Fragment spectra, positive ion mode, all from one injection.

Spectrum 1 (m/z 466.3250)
294.3120,100 = C20H40N+ (loss of C3H9O6P) / 295.3160,24 / 312.3206,20 / 466.3255,11 = precursor / 155.0089,6 = C3H8O5P+ / 392.2929,6 = C20H43NO4P+ (loss of C3H6O2) / 463.2999,5 / 313.3254,4 / 98.9832,4 = H4O4P+
Annotation: Likely the lipid LPE O-18:1 (C23H48NO6P, [M+H]+). A better scan would help confirm this. RT 405 s.

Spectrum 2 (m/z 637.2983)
581.2368,100 = C29H43O8P2+ (loss of C4H8) / 393.0827,51 = C15H23O8P2+ / 525.1747,39 = C25H35O8P2+ (loss of C8H16) / 582.2405,37 / 337.0183,36 / 637.2991,34 = precursor / 147.1144,10 / 526.1786,9 / 338.0240,7 / 394.0849,7 / 583.2366,6 / 239.0420,5 = C4H17O7P2+ / 469.1119,5 = C21H27O8P2+ (loss of C12H24)
Annotation: Tentative composition C33H51O8P2+. RT 476 s.
Possible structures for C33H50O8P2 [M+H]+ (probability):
- CC(C)(C)c1ccc(OP2(=O)OCC3(CO2)COP(=O)(Oc2ccc(C(C)(C)C)cc2C(C)(C)C)OC3)c(C(C)(C)C)c1, p=47%
- not listed, p=53%

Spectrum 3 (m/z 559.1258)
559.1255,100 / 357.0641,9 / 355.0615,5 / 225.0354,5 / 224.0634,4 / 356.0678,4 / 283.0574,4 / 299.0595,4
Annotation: Reads as siloxane background ion. A better scan would help confirm this. RT 495 s.

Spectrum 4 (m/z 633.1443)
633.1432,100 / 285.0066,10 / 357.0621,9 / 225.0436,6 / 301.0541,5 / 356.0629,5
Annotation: Reads as siloxane background ion. A better scan would help confirm this. RT 530 s.

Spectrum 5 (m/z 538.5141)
264.2652,100 = C18H34N+ / 282.2751,34 / 265.2692,15 / 252.2666,11 = C17H34N+ / 536.6084,6 / 520.5071,5 = C34H66NO2+ (loss of H2O)
Annotation: Ion C34H68NO3+, likely [M+H]+ of C34H67NO3; structure open. A better scan would help confirm this. RT 571 s.

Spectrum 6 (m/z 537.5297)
282.2758,100 = C18H36NO+ / 283.2785,18 / 299.3016,18 = C18H39N2O+ / 281.2917,15 = C18H37N2+
Annotation: Tentatively N-[2-(hexadecanoylamino)ethyl]hexadecanamide, CCCCCCCCCCCCCCCC(=O)NCCNC(=O)CCCCCCCCCCCCCCC or a related isomer (C34H68N2O2, [M+H]+). RT 584 s.
Possible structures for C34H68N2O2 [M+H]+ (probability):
- N-[2-(hexadecanoylamino)ethyl]hexadecanamide, CCCCCCCCCCCCCCCC(=O)NCCNC(=O)CCCCCCCCCCCCCCC, p=68%
- not listed, p=32%

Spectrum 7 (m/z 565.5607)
282.2760,100 = C18H36NO+ / 310.3072,100 = C20H40NO+ / 327.3333,25 = C20H43N2O+ / 311.3103,23 / 299.3020,19 = C18H39N2O+ / 283.2785,17 / 281.2918,15 = C18H37N2+ / 309.3221,14 / 565.5649,11 = precursor / 328.3394,5 / 300.3072,5
Annotation: Likely N-[2-(hexadecanoylamino)ethyl]octadecanamide, CCCCCCCCCCCCCCCCCC(=O)NCCNC(=O)CCCCCCCCCCCCCCC or a close isomer (C36H72N2O2, [M+H]+). RT 608 s.
Possible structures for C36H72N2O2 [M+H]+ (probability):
- N-[2-(hexadecanoylamino)ethyl]octadecanamide, CCCCCCCCCCCCCCCCCC(=O)NCCNC(=O)CCCCCCCCCCCCCCC, p=73%
- not listed, p=27%

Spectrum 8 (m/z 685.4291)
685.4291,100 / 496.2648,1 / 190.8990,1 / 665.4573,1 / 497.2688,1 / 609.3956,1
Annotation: Tentative composition C42H63NaO4P+. This ion alone may not settle the call. RT 626 s.

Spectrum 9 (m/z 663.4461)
495.2609,100 = C30H40O4P+ (loss of C12H24) / 551.3237,82 = C34H48O4P+ (loss of C8H16) / 607.3837,42 = C38H56O4P+ (loss of C4H8) / 496.2635,33 / 439.1968,27 / 552.3260,20 / 663.4488,20 = precursor / 608.3875,18 / 383.1365,9 = C22H24O4P+ / 440.2043,6 / 497.2682,6 / 609.3835,5
Annotation: Tentative composition C42H64O4P+. This ion alone may not settle the call. RT 627 s.

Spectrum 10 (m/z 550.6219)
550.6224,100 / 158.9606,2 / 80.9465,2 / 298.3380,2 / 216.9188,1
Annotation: Reads as inorganic or metal-containing ion. RT 685 s.

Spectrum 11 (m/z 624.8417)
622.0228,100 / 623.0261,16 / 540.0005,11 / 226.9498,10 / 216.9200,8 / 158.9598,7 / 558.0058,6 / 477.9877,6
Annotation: Reads as inorganic or metal-containing ion. A better scan would help confirm this. RT 711 s.

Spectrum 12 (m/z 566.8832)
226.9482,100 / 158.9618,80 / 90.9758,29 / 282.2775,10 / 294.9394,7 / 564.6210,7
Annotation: Reads as inorganic or metal-containing ion. RT 714 s.

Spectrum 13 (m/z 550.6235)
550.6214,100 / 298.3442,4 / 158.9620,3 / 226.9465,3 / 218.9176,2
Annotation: Reads as inorganic or metal-containing ion. RT 718 s.

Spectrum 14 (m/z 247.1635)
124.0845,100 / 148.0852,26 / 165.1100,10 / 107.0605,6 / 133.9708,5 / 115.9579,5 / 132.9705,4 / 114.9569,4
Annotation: Tentative composition C12H19N6+. A better scan would help confirm this. Some main peaks are unassigned, so the spectrum may be mixed. RT 732 s.

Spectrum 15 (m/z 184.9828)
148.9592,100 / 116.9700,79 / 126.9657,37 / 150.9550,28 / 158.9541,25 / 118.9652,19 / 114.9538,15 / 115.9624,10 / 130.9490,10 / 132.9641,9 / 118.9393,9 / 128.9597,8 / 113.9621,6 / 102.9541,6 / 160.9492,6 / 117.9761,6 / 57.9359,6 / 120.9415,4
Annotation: Reads as inorganic or metal-containing ion. RT 732 s.

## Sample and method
Organism or sample type: Homo sapiens
Instrument: impact
Study design: Metabolomics of intestinal biopsies from people with inflammatory bowel disease (IBD), sampled at several time points. Runs include blanks, solvent tests, standard mixes and a pooled QC alongside the biopsy samples.
Run details: material: intestinal biopsy; clinical group: inflammatory bowel disease
